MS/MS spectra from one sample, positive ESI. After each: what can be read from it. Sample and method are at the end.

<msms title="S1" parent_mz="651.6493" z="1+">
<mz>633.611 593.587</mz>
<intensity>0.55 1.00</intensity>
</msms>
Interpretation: Likely inorganic or metal-containing ion. Elutes at 23.9 min.

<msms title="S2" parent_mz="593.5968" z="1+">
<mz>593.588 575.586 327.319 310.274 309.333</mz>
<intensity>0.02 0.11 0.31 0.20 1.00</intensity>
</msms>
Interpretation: The ion is C38H77N2O2+. Some main peaks are unassigned, so the spectrum may be mixed. Elutes at 23.9 min.

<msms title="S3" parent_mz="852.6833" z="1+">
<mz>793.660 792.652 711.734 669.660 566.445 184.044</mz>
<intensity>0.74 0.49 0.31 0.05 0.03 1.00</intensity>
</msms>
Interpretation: Best ion formula, uncertain: C50H95NO7P+. This scan alone may not settle the call. Elutes at 23.9 min.

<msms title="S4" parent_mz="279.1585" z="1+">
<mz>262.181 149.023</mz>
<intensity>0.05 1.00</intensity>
<assignment>"" "C8H5O3+"</assignment>
</msms>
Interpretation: Likely formula C16H22O4 ([M+H]+, ion C16H23O4+). Elutes at 24.0 min.
Candidates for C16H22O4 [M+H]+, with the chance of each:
  Diisobutyl phthalate, CC(C)COC(=O)c1ccccc1C(=O)OCC(C)C (0.27)
  Dibutyl phthalate, CCCCOC(=O)c1ccccc1C(=O)OCCCC (0.08)
  Octyl hydrogen phthalate, CCCCCCCCOC(=O)c1ccccc1C(=O)O (0.07)
  not listed (0.58)

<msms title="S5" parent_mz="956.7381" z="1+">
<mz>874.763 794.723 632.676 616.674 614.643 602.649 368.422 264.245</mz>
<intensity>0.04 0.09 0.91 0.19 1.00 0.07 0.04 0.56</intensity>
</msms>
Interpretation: Best ion formula, uncertain: C54H102NO12+. Elutes at 24.0 min.

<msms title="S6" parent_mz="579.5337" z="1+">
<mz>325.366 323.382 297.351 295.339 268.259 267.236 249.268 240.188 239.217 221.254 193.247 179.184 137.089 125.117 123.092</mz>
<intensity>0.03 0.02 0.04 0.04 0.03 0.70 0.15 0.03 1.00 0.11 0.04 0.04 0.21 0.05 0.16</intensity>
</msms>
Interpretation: The ion is C37H71O4+. This scan alone may not settle the call. Elutes at 24.1 min.

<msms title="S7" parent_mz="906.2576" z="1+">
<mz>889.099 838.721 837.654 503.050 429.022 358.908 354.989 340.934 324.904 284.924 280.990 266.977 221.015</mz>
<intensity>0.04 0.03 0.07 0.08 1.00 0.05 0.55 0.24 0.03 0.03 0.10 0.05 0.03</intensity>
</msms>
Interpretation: Likely siloxane background ion. This scan alone may not settle the call. Elutes at 24.1 min.

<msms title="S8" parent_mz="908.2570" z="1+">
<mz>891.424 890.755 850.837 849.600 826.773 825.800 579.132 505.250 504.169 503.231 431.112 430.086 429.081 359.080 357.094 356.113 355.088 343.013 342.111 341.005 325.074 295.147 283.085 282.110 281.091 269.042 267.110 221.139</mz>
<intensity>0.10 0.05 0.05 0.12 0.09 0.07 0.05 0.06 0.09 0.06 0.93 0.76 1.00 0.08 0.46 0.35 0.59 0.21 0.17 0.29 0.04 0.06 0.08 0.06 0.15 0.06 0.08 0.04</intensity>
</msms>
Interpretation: Likely siloxane background ion. This scan alone may not settle the call. Elutes at 24.1 min.

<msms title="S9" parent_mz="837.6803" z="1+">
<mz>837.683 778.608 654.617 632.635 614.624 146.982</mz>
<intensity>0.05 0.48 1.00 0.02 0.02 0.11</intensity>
<assignment>"precursor" "C44H86NNaO6P+ (loss of C3H9N)" "" "" "" "C2H5NaO4P+"</assignment>
</msms>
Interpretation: Probably SM 42:1;O2, C47H95N2O6P, as [M+Na]+. Elutes at 24.1 min.

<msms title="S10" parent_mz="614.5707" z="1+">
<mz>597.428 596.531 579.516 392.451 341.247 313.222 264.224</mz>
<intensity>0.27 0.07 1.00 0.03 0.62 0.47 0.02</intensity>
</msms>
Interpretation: Best ion formula, uncertain: C37H76NO5+. This scan alone may not settle the call. Some main peaks are unassigned, so the spectrum may be mixed. Elutes at 24.1 min.

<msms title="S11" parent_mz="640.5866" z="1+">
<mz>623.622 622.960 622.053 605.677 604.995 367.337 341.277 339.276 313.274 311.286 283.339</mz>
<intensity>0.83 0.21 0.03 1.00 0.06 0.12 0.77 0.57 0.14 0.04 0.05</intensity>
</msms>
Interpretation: Best ion formula, uncertain: C39H78NO5+. Some main peaks are unassigned, so the spectrum may be mixed. Elutes at 24.2 min.

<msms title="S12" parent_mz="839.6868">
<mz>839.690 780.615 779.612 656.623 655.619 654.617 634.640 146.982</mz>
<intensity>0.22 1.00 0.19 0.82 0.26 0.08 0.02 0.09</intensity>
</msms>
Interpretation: A weak lead: SM 42:1;O2, C47H95N2O6P, [M+Na]+. What was isolated is the M+2 isotope of that ion. Elutes at 24.2 min.

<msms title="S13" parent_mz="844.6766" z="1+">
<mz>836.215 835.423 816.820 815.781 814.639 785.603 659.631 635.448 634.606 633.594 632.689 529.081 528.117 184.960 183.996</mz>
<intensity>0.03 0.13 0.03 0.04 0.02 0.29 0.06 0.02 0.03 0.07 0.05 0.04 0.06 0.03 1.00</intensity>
<assignment>"" "" "" "" "" "C45H86O8P+ (loss of C3H9N)" "C44H83O3+" "" "" "" "" "" "" "" ""</assignment>
</msms>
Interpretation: Likely formula C48H94NO8P ([M+H]+, ion C48H95NO8P+). This scan alone may not settle the call. Elutes at 24.2 min.

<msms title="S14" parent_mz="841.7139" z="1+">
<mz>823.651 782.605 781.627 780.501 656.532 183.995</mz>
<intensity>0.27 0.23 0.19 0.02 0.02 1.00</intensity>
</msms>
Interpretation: Best ion formula, uncertain: C49H98N2O6P+. This scan alone may not settle the call. Elutes at 24.2 min.

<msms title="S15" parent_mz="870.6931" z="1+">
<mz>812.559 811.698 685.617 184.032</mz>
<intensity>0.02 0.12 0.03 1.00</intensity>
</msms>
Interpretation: A weak lead: PC 42:2, C50H96NO8P, [M+H]+. Elutes at 24.2 min.

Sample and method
Organism or sample type: Homo sapiens
Acquired on: LTQ Orbitrap Velos
Method: positive ion mode lipidomics, LC-MS/MS
Material: cultured cells (lipid extract)
Treatment: Zika virus infection
Strain: Huh7 cell line
Time: 24 h post infection
Project: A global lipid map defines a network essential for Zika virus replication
Keywords: lipidomics, Zika virus
